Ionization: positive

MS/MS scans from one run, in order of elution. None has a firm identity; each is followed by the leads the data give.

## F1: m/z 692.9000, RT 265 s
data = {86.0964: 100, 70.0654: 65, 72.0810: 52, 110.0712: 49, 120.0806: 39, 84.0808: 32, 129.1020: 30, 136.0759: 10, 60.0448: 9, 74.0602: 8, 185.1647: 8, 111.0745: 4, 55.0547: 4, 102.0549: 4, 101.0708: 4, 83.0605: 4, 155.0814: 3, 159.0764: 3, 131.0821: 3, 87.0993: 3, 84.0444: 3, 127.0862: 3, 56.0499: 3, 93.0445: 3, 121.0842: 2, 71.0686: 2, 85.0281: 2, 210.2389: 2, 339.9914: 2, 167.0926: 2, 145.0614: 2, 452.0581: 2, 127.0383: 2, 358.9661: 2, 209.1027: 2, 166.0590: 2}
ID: By mass alone: 136.0759 C8H10NO+, 129.1020 C6H13N2O+, 120.0806 C8H10N+, 110.0712 C5H8N3+, 86.0964 C5H12N+, 84.0808 C5H10N+, 74.0602 C3H8NO+, 72.0810 C4H10N+, 70.0654 C4H8N+, 60.0448 C2H6NO+. Possible markers: 120.0806 (phenylalanine immonium), 110.0712 (histidine immonium), 86.0964 (leucine or isoleucine immonium).

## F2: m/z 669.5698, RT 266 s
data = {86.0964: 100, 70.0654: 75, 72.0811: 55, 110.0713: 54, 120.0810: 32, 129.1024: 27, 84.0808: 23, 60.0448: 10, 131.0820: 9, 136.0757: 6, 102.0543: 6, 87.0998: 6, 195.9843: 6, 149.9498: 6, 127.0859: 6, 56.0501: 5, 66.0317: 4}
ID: By mass alone: 136.0757 C8H10NO+, 131.0820 C5H11N2O2+, 129.1024 C6H13N2O+, 120.0810 C8H10N+, 110.0713 C5H8N3+, 102.0543 C4H8NO2+, 86.0964 C5H12N+, 84.0808 C5H10N+, 72.0811 C4H10N+, 70.0654 C4H8N+, 60.0448 C2H6NO+. Possible markers: 120.0810 (phenylalanine immonium), 110.0713 (histidine immonium), 86.0964 (leucine or isoleucine immonium).

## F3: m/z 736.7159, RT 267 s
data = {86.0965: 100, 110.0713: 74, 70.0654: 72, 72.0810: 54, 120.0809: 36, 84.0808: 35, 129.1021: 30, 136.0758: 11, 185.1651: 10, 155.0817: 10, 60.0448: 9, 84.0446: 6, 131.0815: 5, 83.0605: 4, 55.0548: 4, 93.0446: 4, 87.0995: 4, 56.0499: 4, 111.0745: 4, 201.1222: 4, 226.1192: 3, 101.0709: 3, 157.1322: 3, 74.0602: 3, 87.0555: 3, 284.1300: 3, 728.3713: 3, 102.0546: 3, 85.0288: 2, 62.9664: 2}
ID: By mass alone: 155.0817 C7H11N2O2+, 136.0758 C8H10NO+, 129.1021 C6H13N2O+, 120.0809 C8H10N+, 110.0713 C5H8N3+, 86.0965 C5H12N+, 84.0808 C5H10N+, 84.0446 C4H6NO+, 72.0810 C4H10N+, 70.0654 C4H8N+, 60.0448 C2H6NO+. Possible markers: 120.0809 (phenylalanine immonium), 110.0713 (histidine immonium), 86.0965 (leucine or isoleucine immonium).

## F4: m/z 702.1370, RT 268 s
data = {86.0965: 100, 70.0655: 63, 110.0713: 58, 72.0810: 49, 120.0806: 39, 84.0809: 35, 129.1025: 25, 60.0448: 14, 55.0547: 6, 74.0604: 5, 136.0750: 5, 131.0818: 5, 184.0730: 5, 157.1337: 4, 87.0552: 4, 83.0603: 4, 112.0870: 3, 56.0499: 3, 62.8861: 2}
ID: By mass alone: 129.1025 C6H13N2O+, 120.0806 C8H10N+, 110.0713 C5H8N3+, 86.0965 C5H12N+, 84.0809 C5H10N+, 74.0604 C3H8NO+, 72.0810 C4H10N+, 70.0655 C4H8N+, 60.0448 C2H6NO+, 55.0547 C4H7+. Possible markers: 120.0806 (phenylalanine immonium), 110.0713 (histidine immonium), 84.0809 (lysine or pipecolate immonium).

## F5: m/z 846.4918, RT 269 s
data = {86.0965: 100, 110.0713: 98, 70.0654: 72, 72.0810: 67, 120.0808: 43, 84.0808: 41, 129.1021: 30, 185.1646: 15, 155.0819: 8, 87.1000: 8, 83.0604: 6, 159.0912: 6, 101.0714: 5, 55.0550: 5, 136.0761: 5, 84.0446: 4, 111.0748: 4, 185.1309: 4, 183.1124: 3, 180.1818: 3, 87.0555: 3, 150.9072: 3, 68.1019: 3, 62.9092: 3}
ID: By mass alone: 159.0912 C10H11N2+, 155.0819 C7H11N2O2+, 129.1021 C6H13N2O+, 120.0808 C8H10N+, 110.0713 C5H8N3+, 86.0965 C5H12N+, 84.0808 C5H10N+, 83.0604 C4H7N2+, 72.0810 C4H10N+, 70.0654 C4H8N+. Possible markers: 120.0808 (phenylalanine immonium), 110.0713 (histidine immonium), 86.0965 (leucine or isoleucine immonium).

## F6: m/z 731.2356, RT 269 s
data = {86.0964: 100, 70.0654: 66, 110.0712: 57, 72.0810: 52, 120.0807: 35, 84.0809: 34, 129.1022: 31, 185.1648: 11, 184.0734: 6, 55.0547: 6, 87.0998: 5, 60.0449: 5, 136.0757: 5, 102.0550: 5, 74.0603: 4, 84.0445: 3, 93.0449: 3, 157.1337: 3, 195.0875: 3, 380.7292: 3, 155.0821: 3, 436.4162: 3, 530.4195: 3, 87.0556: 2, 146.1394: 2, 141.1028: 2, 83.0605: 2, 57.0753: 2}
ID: By mass alone: 129.1022 C6H13N2O+, 120.0807 C8H10N+, 110.0712 C5H8N3+, 86.0964 C5H12N+, 84.0809 C5H10N+, 72.0810 C4H10N+, 70.0654 C4H8N+, 60.0449 C2H6NO+, 55.0547 C4H7+. Possible markers: 120.0807 (phenylalanine immonium), 110.0712 (histidine immonium), 84.0809 (lysine or pipecolate immonium).

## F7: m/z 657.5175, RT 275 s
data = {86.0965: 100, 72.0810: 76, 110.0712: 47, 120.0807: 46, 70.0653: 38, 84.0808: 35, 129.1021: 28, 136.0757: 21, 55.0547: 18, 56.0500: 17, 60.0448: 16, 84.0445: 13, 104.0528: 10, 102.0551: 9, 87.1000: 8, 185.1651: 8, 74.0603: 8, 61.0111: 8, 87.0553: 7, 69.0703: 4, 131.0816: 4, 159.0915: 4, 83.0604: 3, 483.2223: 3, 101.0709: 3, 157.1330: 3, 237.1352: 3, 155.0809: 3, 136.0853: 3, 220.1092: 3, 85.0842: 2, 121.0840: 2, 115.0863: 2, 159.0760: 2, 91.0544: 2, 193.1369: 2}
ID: By mass alone: 136.0757 C8H10NO+, 129.1021 C6H13N2O+, 120.0807 C8H10N+, 110.0712 C5H8N3+, 102.0551 C4H8NO2+, 87.0553 C3H7N2O+, 86.0965 C5H12N+, 84.0808 C5H10N+, 84.0445 C4H6NO+, 74.0603 C3H8NO+, 72.0810 C4H10N+, 70.0653 C4H8N+, 60.0448 C2H6NO+, 56.0500 C3H6N+, 55.0547 C4H7+. Possible markers: 136.0757 (tyrosine immonium), 120.0807 (phenylalanine immonium), 110.0712 (histidine immonium). Candidate ion formulas, none certain: C35H69N4O7+ (score 0.14, explains 90%).

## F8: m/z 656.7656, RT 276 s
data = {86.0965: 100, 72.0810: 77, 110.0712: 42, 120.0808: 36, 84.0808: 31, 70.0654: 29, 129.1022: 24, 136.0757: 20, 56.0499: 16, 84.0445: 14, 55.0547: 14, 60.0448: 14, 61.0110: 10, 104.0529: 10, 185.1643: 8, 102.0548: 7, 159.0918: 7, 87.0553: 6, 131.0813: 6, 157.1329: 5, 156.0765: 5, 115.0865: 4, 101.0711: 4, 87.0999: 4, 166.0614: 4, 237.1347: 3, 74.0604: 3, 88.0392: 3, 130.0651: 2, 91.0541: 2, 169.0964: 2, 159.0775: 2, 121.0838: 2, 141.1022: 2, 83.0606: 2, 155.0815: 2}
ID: By mass alone: 159.0918 C10H11N2+, 156.0765 C6H10N3O2+, 136.0757 C8H10NO+, 131.0813 C5H11N2O2+, 129.1022 C6H13N2O+, 120.0808 C8H10N+, 110.0712 C5H8N3+, 102.0548 C4H8NO2+, 87.0553 C3H7N2O+, 86.0965 C5H12N+, 84.0808 C5H10N+, 84.0445 C4H6NO+, 72.0810 C4H10N+, 70.0654 C4H8N+, 60.0448 C2H6NO+, 56.0499 C3H6N+, 55.0547 C4H7+. Possible markers: 136.0757 (tyrosine immonium), 120.0808 (phenylalanine immonium), 110.0712 (histidine immonium).

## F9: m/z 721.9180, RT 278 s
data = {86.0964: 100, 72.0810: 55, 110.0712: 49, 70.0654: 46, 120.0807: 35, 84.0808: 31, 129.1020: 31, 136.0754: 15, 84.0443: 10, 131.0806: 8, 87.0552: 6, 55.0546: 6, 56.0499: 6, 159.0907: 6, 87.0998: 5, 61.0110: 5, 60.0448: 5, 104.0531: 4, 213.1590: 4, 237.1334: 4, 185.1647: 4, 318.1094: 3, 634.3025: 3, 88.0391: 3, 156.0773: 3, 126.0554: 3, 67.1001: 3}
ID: By mass alone: 136.0754 C8H10NO+, 129.1020 C6H13N2O+, 120.0807 C8H10N+, 110.0712 C5H8N3+, 87.0552 C3H7N2O+, 86.0964 C5H12N+, 84.0808 C5H10N+, 84.0443 C4H6NO+, 72.0810 C4H10N+, 70.0654 C4H8N+, 56.0499 C3H6N+, 55.0546 C4H7+. Possible markers: 136.0754 (tyrosine immonium), 120.0807 (phenylalanine immonium), 110.0712 (histidine immonium).

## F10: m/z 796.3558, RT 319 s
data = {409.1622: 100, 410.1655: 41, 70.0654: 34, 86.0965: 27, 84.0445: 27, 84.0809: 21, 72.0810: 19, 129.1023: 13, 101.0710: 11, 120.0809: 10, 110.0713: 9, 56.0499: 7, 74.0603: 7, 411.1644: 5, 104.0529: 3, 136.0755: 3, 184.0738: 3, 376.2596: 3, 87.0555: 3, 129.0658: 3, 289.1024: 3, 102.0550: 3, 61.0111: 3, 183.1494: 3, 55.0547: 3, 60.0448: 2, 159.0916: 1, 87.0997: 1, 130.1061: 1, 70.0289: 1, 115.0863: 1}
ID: By mass alone: 129.1023 C6H13N2O+, 120.0809 C8H10N+, 110.0713 C5H8N3+, 101.0710 C4H9N2O+, 86.0965 C5H12N+, 84.0809 C5H10N+, 84.0445 C4H6NO+, 74.0603 C3H8NO+, 72.0810 C4H10N+, 70.0654 C4H8N+, 56.0499 C3H6N+. Possible markers: 84.0809 (lysine or pipecolate immonium), 84.0445 (glutamate or glutamine fragment), 70.0654 (proline immonium).

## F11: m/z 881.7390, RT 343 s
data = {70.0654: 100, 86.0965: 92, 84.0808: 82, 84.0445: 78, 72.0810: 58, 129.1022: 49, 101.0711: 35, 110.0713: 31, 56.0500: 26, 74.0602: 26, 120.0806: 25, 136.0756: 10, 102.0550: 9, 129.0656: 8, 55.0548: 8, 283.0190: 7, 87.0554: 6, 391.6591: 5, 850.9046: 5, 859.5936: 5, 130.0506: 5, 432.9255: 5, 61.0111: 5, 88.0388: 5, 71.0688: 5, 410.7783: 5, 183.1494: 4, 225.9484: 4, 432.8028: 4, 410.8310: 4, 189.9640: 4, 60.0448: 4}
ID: By mass alone: 136.0756 C8H10NO+, 129.1022 C6H13N2O+, 129.0656 C5H9N2O2+, 120.0806 C8H10N+, 110.0713 C5H8N3+, 102.0550 C4H8NO2+, 101.0711 C4H9N2O+, 87.0554 C3H7N2O+, 86.0965 C5H12N+, 84.0808 C5H10N+, 84.0445 C4H6NO+, 74.0602 C3H8NO+, 72.0810 C4H10N+, 70.0654 C4H8N+, 56.0500 C3H6N+, 55.0548 C4H7+. Possible markers: 120.0806 (phenylalanine immonium), 110.0713 (histidine immonium), 86.0965 (leucine or isoleucine immonium).

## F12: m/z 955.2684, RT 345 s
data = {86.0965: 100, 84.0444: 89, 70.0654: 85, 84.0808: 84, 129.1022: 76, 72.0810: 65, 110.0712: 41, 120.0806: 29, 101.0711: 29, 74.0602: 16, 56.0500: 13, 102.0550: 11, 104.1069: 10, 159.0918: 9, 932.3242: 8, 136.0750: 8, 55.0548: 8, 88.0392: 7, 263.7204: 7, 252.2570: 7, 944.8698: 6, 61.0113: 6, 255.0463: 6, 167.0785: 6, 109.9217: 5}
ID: By mass alone: 159.0918 C10H11N2+, 129.1022 C6H13N2O+, 120.0806 C8H10N+, 110.0712 C5H8N3+, 104.1069 C5H14NO+, 102.0550 C4H8NO2+, 101.0711 C4H9N2O+, 88.0392 C3H6NO2+, 86.0965 C5H12N+, 84.0808 C5H10N+, 84.0444 C4H6NO+, 74.0602 C3H8NO+, 72.0810 C4H10N+, 70.0654 C4H8N+, 56.0500 C3H6N+, 55.0548 C4H7+. Possible markers: 120.0806 (phenylalanine immonium), 110.0712 (histidine immonium), 86.0965 (leucine or isoleucine immonium).

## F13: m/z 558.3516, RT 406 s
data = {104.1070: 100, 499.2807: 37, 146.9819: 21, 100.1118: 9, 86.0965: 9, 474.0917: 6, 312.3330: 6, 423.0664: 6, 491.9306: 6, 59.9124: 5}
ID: A weak lead: LPC 19:1, C27H54NO7P, [M+Na]+.
Annotated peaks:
- m/z 86.0965 C5H12N+
- m/z 100.1118 C6H14N+
- m/z 104.1070 C5H14NO+
- m/z 146.9819 C2H5NaO4P+
- m/z 499.2807 C24H45NaO7P+ (C3H9N lost)

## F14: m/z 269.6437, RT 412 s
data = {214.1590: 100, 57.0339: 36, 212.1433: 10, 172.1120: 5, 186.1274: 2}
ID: By mass alone: 57.0339 C3H5O+.

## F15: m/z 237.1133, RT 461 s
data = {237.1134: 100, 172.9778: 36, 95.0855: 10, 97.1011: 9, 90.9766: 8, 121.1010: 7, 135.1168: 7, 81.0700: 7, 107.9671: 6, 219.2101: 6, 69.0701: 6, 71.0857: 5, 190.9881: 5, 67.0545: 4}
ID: By mass alone: 135.1168 C10H15+, 121.1010 C9H13+, 97.1011 C7H13+, 95.0855 C7H11+, 81.0700 C6H9+, 71.0857 C5H11+, 69.0701 C5H9+, 67.0545 C5H7+.
